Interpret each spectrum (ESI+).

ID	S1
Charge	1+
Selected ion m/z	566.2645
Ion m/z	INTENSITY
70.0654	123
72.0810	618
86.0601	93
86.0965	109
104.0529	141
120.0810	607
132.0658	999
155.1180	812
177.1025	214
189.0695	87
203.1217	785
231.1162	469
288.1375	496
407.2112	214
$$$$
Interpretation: Ion formula probably C26H40N5O7S+. Observed at 166 s.

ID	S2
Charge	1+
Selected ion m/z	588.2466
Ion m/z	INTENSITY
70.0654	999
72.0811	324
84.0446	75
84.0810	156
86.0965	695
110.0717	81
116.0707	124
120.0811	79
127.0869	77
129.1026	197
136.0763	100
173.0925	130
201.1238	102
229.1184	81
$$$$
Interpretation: By mass alone: 86.0965 C5H12N+, 72.0811 C4H10N+, 70.0654 C4H8N+. Possible markers: 86.0965 (leucine or isoleucine immonium), 70.0654 (proline immonium). Observed at 167 s.

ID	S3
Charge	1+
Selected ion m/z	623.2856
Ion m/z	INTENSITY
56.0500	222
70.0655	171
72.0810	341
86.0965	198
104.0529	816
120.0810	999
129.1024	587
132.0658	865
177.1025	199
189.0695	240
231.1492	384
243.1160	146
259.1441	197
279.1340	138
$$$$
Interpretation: Ion formula probably C28H43N6O8S+. Observed at 172 s.
Possible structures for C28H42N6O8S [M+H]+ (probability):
  CSCCC(NC(=O)C(NC(=O)CN)C(C)C)C(=O)NCC(=O)NC(Cc1ccccc1)C(=O)N1CC(O)CC1C(=O)O: 38%
  none of these: 62%

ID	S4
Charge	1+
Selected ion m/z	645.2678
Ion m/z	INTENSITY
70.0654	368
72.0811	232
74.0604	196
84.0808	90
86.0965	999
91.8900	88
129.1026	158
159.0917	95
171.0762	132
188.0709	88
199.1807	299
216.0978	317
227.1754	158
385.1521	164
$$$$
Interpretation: By mass alone: 86.0965 C5H12N+, 72.0811 C4H10N+, 70.0654 C4H8N+. Possible markers: 86.0965 (leucine or isoleucine immonium), 70.0654 (proline immonium). Candidate ion formulas, none certain: C29H45N2O12S+, score 0.13. Observed at 172 s.

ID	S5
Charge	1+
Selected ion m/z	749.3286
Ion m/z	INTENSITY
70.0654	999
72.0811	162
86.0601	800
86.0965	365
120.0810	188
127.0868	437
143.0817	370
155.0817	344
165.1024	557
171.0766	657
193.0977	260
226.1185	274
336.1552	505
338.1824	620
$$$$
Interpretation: By mass alone: 171.0766 C7H11N2O3+, 86.0601 C4H8NO+, 70.0654 C4H8N+. Possible markers: 70.0654 (proline immonium). Candidate ion formulas, none certain: C28H53N4O19+, score 0.09. Observed at 165 s.

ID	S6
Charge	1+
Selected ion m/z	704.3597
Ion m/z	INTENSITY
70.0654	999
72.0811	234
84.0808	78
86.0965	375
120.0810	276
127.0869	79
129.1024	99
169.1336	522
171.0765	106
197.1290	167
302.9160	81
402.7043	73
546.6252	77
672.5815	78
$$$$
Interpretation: By mass alone: 120.0810 C8H10N+, 86.0965 C5H12N+, 70.0654 C4H8N+. Possible markers: 120.0810 (phenylalanine immonium), 86.0965 (leucine or isoleucine immonium), 70.0654 (proline immonium). Candidate ion formulas, none certain: C32H54N3O14+, score 0.18. Observed at 175 s.

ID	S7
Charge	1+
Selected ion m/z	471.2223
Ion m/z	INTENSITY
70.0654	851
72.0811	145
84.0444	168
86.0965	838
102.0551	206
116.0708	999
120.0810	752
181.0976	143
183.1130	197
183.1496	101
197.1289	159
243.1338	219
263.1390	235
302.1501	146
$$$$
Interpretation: Likely formula C24H30N4O6 ([M+H]+, ion C24H31N4O6+). Class: Polypeptides. Observed at 171 s.
Possible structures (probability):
  O=C1CCC(C(=O)N2CCCC2C(=O)NC(Cc2ccccc2)C(=O)N2CCCC2C(=O)O)N1 as [M+H]+ (in silico): 7%
  O=C1CCC(C(=O)N2CCCC2C(=O)N2CCCC2C(=O)NC(Cc2ccccc2)C(=O)O)N1 as [M+H]+ (in silico): 5%
  NC(CCC(=O)O)C(=O)N1CCCC1C(=O)NC(Cc1ccccc1)C(=O)N1CCCC1C(=O)O as [M+H-H2O]+ (in silico): 3%
  none of these: 85%

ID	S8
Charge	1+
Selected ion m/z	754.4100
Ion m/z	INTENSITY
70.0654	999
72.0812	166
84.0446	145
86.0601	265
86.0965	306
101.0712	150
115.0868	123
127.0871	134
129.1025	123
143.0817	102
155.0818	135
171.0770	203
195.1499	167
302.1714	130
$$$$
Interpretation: By mass alone: 86.0965 C5H12N+, 86.0601 C4H8NO+, 70.0654 C4H8N+. Possible markers: 86.0965 (leucine or isoleucine immonium), 70.0654 (proline immonium). Observed at 166 s.

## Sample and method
Organism or sample type: Clostridium sporogenes
Mass spectrometer: Q Exactive
Preparation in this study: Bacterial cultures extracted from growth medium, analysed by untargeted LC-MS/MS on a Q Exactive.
Time: 72 h
Strain: G000007625 | Clostridium sporogenes ATCC 15579
Treatment: bile acids added
Material: bacterial culture
Title: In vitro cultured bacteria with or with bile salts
